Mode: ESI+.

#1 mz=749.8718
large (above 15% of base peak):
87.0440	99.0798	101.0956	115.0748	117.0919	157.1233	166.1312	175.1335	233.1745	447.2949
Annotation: By mass alone: 157.1233 C9H17O2+, 117.0919 C6H13O2+, 87.0440 C4H7O2+. No confident formula. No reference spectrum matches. Retention 556 s.

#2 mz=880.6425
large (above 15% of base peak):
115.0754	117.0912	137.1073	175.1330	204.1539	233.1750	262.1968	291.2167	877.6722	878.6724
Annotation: By mass alone: 137.1073 C8H13N2+, 117.0912 C6H13O2+, 115.0754 C6H11O2+. No confident formula. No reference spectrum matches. Retention 558 s.

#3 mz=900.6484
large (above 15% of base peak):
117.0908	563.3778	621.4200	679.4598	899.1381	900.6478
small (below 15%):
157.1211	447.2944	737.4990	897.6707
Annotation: No confident formula. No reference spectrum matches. Retention 559 s.

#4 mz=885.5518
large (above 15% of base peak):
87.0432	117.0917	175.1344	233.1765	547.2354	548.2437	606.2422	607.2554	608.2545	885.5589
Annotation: Tentative composition C55H73N4O6+. Likely class: Tetrapyrroles and derivatives. (p = 0.59). Retention 565 s.
Chance of each structure for C55H72N4O6 [M+H]+: Pheophytin-b, C=Cc1c(C)c2cc3nc(c4c5[nH]c(cc6nc(cc1[nH]2)C(C=O)=C6CC)c(C)c5C(=O)C4C(=O)OC)C(CCC(=O)OCC=C(C)CCCC(C)CCCC(C)CCCC(C)C)C3C 0.14; C=CC1=C(C)c2cc3[nH]c(c4c5nc(cc6[nH]c(cc1n2)c(C=O)c6CC)C(C)=C5C(=O)C4C(=O)OC)C(CCC(=O)OCC=C(C)CCCC(C)CCCC(C)CCCC(C)C)C3C 0.04; C=CC1=C(C)C2=NC1=CC1=NC(=C(CC)C1=CO)C=c1[nH]c3c(c1C)C(=O)C(C(=O)OC)C=3C1=NC(=C2)C(C)C1CCC(=O)OCC=C(C)CCCC(C)CCCC(C)CCCC(C)C 0.03; CCC1=C(C)c2cc3[nH]c(cc4nc(c5c6[nH]c(cc1n2)c(C)c6C(O)=C5C(=O)OC)C(CCC(=O)OCC=C(C)CCCC(C)CCCC(C)CCCC(C)C)=C4C)c(C)c3C(C)=O 0.03; something else 0.76
Peaks: 117.0917 = C6H13O2+; 233.1765 = C13H21N4+; 547.2354 = C33H31N4O4+; 548.2437 = C35H34NO5+; 607.2554 = C35H35N4O6+; 885.5589 = C55H73N4O6+ precursor

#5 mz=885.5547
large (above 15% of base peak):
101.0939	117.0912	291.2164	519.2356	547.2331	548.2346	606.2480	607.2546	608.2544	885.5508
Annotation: Likely formula C55H72N4O6 ([M+H]+, ion C55H73N4O6+). Likely class: Tetrapyrroles and derivatives. (p = 0.75). Retention 566 s.
Chance of each structure for C55H72N4O6 [M+H]+: Pheophytin-b, C=Cc1c(C)c2cc3nc(c4c5[nH]c(cc6nc(cc1[nH]2)C(C=O)=C6CC)c(C)c5C(=O)C4C(=O)OC)C(CCC(=O)OCC=C(C)CCCC(C)CCCC(C)CCCC(C)C)C3C 0.21; C=CC1=C(C)c2cc3[nH]c(c4c5nc(cc6[nH]c(cc1n2)c(C=O)c6CC)C(C)=C5C(=O)C4C(=O)OC)C(CCC(=O)OCC=C(C)CCCC(C)CCCC(C)CCCC(C)C)C3C 0.10; C=CC1=C(C)C2=NC1=CC1=NC(=C(CC)C1=CO)C=c1[nH]c3c(c1C)C(=O)C(C(=O)OC)C=3C1=NC(=C2)C(C)C1CCC(=O)OCC=C(C)CCCC(C)CCCC(C)CCCC(C)C 0.05; CCC1=C(C)c2cc3[nH]c(cc4nc(c5c6[nH]c(cc1n2)c(C)c6C(O)=C5C(=O)OC)C(CCC(=O)OCC=C(C)CCCC(C)CCCC(C)CCCC(C)C)=C4C)c(C)c3C(C)=O 0.03; something else 0.61
Peaks: 117.0912 = C6H13O2+; 291.2164 = C15H31O5+; 519.2356 = C29H33N3O6+•; 547.2331 = C33H31N4O4+; 606.2480 = C35H34N4O6+•; 607.2546 = C35H35N4O6+; 885.5508 = C55H73N4O6+ precursor

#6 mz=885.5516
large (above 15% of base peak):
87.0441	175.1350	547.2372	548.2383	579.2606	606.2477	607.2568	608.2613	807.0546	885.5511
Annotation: Likely formula C55H72N4O6 ([M+H]+, ion C55H73N4O6+). (p = 0.75). Retention 567 s.
Chance of each structure for C55H72N4O6 [M+H]+: Pheophytin-b, C=Cc1c(C)c2cc3nc(c4c5[nH]c(cc6nc(cc1[nH]2)C(C=O)=C6CC)c(C)c5C(=O)C4C(=O)OC)C(CCC(=O)OCC=C(C)CCCC(C)CCCC(C)CCCC(C)C)C3C 0.21; C=CC1=C(C)c2cc3[nH]c(c4c5nc(cc6[nH]c(cc1n2)c(C=O)c6CC)C(C)=C5C(=O)C4C(=O)OC)C(CCC(=O)OCC=C(C)CCCC(C)CCCC(C)CCCC(C)C)C3C 0.09; C=CC1=C(C)C2=NC1=CC1=NC(=C(CC)C1=CO)C=c1[nH]c3c(c1C)C(=O)C(C(=O)OC)C=3C1=NC(=C2)C(C)C1CCC(=O)OCC=C(C)CCCC(C)CCCC(C)CCCC(C)C 0.05; CCC1=C(C)c2cc3[nH]c(cc4nc(c5c6[nH]c(cc1n2)c(C)c6C(O)=C5C(=O)OC)C(CCC(=O)OCC=C(C)CCCC(C)CCCC(C)CCCC(C)C)=C4C)c(C)c3C(C)=O 0.03; something else 0.62
Peaks: 87.0441 = C4H7O2+; 175.1350 = C12H17N+•; 547.2372 = C33H31N4O4+; 579.2606 = C34H35N4O5+; 606.2477 = C35H34N4O6+•; 607.2568 = C35H35N4O6+; 608.2613 = C35H36N4O6+•; 885.5511 = C55H73N4O6+ precursor

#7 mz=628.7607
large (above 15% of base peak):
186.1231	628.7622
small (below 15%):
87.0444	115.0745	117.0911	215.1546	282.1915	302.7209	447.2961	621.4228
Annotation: Reads as inorganic or metal-containing ion. This scan alone may not settle the call. (p = 0.71). Retention 567 s.

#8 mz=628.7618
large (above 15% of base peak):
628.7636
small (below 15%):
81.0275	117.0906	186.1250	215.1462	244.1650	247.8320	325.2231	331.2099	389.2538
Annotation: Reads as inorganic or metal-containing ion. This scan alone may not settle the call. (p = 0.78). Retention 568 s.

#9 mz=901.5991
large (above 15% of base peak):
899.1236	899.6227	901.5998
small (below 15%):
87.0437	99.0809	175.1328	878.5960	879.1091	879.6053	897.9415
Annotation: By mass alone: 99.0809 C6H11O+, 87.0437 C4H7O2+. No confident formula. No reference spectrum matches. Retention 569 s.

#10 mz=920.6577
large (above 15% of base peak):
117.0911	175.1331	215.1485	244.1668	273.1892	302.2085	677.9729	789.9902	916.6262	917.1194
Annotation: By mass alone: 117.0911 C6H13O2+. No confident formula. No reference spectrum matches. Retention 569 s.

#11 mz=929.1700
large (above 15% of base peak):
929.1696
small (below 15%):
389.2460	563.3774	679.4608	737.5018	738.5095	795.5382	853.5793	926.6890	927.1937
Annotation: No confident formula. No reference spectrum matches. Retention 571 s.

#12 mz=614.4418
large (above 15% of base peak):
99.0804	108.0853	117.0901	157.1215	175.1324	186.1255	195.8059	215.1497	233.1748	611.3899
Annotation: No confident formula. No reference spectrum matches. Retention 571 s.

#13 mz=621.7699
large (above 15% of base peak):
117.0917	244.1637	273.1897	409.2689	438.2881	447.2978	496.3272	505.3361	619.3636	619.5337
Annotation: By mass alone: 117.0917 C6H13O2+. No confident formula. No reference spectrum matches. Retention 572 s.

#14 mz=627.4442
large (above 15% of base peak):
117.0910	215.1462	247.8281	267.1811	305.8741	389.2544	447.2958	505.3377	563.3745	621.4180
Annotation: No confident formula. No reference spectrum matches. Retention 573 s.

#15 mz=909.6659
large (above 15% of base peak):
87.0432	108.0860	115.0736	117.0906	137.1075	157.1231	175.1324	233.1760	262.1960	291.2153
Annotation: By mass alone: 157.1231 C9H17O2+, 137.1075 C8H13N2+. No confident formula. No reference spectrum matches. Retention 574 s.

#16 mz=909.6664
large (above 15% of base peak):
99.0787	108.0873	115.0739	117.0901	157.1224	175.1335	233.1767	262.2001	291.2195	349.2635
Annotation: By mass alone: 157.1224 C9H17O2+. No confident formula. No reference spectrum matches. Retention 574 s.

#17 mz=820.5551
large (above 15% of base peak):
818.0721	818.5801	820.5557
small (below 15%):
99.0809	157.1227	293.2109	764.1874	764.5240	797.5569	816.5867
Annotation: By mass alone: 157.1227 C9H17O2+, 99.0809 C6H11O+. No confident formula. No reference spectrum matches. Retention 575 s.

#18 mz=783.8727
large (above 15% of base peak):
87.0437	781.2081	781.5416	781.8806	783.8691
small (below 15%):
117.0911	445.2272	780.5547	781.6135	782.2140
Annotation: By mass alone: 117.0911 C6H13O2+, 87.0437 C4H7O2+. No confident formula. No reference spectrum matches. Retention 576 s.

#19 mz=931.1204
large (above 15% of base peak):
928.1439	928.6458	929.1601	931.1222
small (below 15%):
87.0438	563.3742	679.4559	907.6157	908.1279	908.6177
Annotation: By mass alone: 87.0438 C4H7O2+. No confident formula. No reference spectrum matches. Retention 579 s.

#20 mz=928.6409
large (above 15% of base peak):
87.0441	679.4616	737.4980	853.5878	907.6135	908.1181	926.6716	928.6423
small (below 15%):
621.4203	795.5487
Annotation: By mass alone: 87.0441 C4H7O2+. No confident formula. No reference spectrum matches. Retention 579 s.

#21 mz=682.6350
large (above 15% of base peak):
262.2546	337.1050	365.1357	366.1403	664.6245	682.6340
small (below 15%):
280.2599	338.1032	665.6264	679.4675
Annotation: Ion formula C42H84NO5+; adduct and structure open. This scan alone may not settle the call. Retention 579 s.

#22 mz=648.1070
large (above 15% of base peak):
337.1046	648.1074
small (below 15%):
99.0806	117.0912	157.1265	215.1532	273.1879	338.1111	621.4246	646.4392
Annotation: By mass alone: 117.0912 C6H13O2+, 99.0806 C6H11O+. No confident formula. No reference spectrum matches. Retention 580 s.

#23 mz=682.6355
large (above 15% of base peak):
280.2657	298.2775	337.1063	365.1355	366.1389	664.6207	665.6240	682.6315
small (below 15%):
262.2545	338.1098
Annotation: Ion formula C42H84NO5+; adduct and structure open. This scan alone may not settle the call. Retention 581 s.

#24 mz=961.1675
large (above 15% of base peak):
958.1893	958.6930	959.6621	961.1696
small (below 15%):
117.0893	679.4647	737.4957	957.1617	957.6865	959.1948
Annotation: No confident formula. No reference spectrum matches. Retention 581 s.

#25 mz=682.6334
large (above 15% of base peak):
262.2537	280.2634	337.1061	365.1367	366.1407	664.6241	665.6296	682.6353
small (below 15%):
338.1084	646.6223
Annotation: Ion formula C42H84NO5+; adduct and structure open. Retention 581 s.

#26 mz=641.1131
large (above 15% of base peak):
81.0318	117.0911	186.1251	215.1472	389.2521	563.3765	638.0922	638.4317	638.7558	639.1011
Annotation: Tentative composition C30H25O16+. This scan alone may not settle the call. Much of the strong signal is not assigned to this ion. Retention 582 s.

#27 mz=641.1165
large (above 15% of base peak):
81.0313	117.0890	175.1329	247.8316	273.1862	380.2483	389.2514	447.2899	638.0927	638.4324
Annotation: Tentative composition C30H25O16+. This scan alone may not settle the call. Much of the strong signal is not assigned to this ion. Retention 584 s.

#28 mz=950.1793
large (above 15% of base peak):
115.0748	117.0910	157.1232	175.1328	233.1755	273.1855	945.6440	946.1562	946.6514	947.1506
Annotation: By mass alone: 157.1232 C9H17O2+. No confident formula. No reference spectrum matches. Retention 584 s.

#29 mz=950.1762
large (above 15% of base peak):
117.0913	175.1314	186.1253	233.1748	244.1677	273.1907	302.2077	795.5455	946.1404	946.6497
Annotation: By mass alone: 117.0913 C6H13O2+. No confident formula. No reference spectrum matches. Retention 585 s.

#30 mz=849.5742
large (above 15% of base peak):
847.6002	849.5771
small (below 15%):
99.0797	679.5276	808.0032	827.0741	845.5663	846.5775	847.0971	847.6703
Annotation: No confident formula. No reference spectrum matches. Retention 588 s.

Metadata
Organism: Homo sapiens
Instrument: maXis
Preparation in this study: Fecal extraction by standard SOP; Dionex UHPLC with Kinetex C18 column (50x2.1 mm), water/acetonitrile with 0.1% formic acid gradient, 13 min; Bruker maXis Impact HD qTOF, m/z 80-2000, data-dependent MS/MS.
Material: feces
Dataset: Danone fermentation study
